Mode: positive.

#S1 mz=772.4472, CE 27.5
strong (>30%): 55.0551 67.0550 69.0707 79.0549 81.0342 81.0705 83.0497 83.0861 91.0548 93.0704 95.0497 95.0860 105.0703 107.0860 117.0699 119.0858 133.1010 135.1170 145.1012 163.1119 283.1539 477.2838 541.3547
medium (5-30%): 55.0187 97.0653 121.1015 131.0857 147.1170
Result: Likely formula C39H62O14 ([M+NH4]+, ion C39H66NO14+). Estimated probability 0.81.

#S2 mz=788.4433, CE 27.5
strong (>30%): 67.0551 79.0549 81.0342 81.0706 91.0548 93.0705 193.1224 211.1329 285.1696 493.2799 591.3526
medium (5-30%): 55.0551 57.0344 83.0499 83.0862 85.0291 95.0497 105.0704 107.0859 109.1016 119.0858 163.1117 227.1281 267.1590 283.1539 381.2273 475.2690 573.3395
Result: Likely formula C39H62O15 ([M+NH4]+, ion C39H66NO15+). Estimated probability 0.78.

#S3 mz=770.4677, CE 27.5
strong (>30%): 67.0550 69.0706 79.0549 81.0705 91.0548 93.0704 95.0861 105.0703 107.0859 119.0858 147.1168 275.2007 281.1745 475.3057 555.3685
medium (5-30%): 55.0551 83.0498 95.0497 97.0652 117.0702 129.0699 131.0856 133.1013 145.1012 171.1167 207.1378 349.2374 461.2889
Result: Small ions: 93.0704 C7H9+, 81.0705 C6H9+, 79.0549 C6H7+.

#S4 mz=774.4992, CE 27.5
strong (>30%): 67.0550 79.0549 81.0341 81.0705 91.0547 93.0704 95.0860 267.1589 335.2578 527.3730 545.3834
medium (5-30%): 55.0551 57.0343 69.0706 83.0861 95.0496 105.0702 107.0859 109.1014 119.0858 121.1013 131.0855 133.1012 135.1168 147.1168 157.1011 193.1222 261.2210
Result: Small ions: 81.0705 C6H9+, 81.0341 C5H5O+, 67.0550 C5H7+.

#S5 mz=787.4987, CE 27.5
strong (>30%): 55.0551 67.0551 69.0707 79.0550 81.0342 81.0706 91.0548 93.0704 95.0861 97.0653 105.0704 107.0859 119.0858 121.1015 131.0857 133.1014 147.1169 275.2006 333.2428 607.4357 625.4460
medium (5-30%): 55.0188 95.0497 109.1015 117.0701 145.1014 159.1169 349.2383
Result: Neutral losses: C6H10O5 to 625.4460, C6H12O6 to 607.4357. Small ions: 105.0704 C8H9+, 91.0548 C7H7+, 81.0706 C6H9+. Often a marker: 91.0548 (benzyl or tropylium); isomers are possible.

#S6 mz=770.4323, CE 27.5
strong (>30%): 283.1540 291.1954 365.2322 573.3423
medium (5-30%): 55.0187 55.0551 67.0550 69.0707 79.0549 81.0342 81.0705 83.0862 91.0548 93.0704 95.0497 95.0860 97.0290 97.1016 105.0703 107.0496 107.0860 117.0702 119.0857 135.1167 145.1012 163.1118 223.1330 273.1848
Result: Likely formula C39H60O14 ([M+NH4]+, ion C39H64NO14+). Estimated probability 0.75.

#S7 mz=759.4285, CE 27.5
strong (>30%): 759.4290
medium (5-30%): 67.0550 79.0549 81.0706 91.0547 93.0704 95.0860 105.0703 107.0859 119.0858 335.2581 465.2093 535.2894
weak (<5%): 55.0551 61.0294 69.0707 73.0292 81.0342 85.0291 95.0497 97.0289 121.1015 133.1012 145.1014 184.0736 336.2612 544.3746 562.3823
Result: Small ions: 93.0704 C7H9+, 81.0706 C6H9+, 67.0550 C5H7+. Tentative formulas, best first: C37H63N2O14+, score 0.08.

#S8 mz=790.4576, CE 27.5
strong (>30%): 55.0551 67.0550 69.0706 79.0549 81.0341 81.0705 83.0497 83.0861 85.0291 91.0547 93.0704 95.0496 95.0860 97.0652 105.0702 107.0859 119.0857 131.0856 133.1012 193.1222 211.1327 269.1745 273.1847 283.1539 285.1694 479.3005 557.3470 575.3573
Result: Small ions: 97.0652 C6H9O+, 81.0705 C6H9+, 79.0549 C6H7+.

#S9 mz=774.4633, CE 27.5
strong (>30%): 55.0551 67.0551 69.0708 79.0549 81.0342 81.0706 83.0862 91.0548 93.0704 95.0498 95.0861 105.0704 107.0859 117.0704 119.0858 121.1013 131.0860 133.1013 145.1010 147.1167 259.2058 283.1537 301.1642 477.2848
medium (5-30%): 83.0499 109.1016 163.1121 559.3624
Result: Likely formula C39H64O14 ([M+NH4]+, ion C39H68NO14+). Estimated probability 0.79.

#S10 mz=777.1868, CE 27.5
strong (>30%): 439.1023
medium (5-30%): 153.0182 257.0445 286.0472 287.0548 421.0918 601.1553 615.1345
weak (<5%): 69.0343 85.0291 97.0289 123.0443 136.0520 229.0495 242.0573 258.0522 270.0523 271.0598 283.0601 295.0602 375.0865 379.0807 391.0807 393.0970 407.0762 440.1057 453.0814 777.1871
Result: Neutral losses: C6H10O5 to 615.1345, C6H8O6 to 601.1553.

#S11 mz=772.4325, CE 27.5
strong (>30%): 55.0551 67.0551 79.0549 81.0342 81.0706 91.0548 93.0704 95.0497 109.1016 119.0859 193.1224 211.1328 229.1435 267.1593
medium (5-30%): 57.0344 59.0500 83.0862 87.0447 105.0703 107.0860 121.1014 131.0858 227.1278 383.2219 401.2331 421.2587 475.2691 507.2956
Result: Small ions: 109.1016 C8H13+, 81.0706 C6H9+, 81.0342 C5H5O+.

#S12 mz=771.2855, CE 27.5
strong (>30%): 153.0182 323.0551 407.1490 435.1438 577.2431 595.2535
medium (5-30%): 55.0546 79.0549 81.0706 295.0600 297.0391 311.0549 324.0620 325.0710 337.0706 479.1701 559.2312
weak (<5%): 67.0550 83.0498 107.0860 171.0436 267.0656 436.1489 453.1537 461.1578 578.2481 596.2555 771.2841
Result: Neutral losses: C6H8O6 to 595.2535. Small ions: 81.0706 C6H9+, 79.0549 C6H7+, 55.0546 C4H7+.

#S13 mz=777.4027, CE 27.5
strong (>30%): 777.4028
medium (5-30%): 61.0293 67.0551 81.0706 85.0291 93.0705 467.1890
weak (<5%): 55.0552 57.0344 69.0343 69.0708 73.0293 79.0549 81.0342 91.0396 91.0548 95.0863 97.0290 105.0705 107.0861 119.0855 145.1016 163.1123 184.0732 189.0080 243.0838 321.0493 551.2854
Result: Small ions: 93.0705 C7H9+, 85.0291 C4H5O2+, 81.0706 C6H9+.

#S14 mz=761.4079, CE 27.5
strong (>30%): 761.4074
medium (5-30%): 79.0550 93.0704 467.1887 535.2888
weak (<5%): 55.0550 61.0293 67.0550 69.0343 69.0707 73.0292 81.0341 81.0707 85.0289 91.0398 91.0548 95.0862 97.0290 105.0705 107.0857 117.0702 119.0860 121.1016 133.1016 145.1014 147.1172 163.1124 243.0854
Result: Small ions: 93.0704 C7H9+, 81.0707 C6H9+, 79.0550 C6H7+.

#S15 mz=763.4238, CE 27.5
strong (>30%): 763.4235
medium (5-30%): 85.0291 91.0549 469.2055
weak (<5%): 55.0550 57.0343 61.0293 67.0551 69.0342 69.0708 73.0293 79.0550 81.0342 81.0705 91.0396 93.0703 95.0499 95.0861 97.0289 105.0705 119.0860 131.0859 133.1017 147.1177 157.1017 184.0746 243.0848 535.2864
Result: Ion formula probably C39H64NaO13+. Estimated probability 0.56.

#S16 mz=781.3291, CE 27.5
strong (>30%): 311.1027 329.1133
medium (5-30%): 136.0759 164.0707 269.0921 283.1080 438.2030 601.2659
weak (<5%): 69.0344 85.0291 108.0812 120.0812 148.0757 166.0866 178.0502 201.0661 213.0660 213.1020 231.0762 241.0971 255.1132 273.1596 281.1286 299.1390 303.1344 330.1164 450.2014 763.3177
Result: Neutral losses: C6H12O6 to 601.2659. Small ions: 136.0759 C8H10NO+. Often a marker: 136.0759 (tyrosine immonium); isomers are possible.

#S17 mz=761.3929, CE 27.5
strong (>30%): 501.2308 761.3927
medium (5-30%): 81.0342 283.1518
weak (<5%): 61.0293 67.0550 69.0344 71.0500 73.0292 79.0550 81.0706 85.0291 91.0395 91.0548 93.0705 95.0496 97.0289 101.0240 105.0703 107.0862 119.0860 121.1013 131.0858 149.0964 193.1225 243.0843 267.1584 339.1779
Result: Likely formula C35H62O16 ([M+Na]+, ion C35H62NaO16+). Estimated probability 0.75.

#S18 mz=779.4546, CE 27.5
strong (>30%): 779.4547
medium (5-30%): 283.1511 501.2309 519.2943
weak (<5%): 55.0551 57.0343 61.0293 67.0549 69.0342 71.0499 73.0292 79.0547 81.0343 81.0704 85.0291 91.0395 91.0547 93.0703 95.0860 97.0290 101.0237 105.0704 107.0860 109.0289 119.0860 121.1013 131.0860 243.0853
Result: Likely formula C40H68O13 ([M+Na]+, ion C40H68NaO13+). Estimated probability 0.81.

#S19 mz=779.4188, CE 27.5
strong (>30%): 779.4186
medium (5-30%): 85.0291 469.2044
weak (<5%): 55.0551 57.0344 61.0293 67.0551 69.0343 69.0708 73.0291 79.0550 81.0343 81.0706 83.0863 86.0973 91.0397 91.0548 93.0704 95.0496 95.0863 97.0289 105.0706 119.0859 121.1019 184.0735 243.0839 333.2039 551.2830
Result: Small ions: 97.0289 C5H5O2+, 85.0291 C4H5O2+, 81.0706 C6H9+.

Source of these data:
Species named by the depositors: Causonis japonica
Instrument: Q Exactive
Dataset: Reference metabolome of Causonis japonica, several tissues, redundant spectra removed
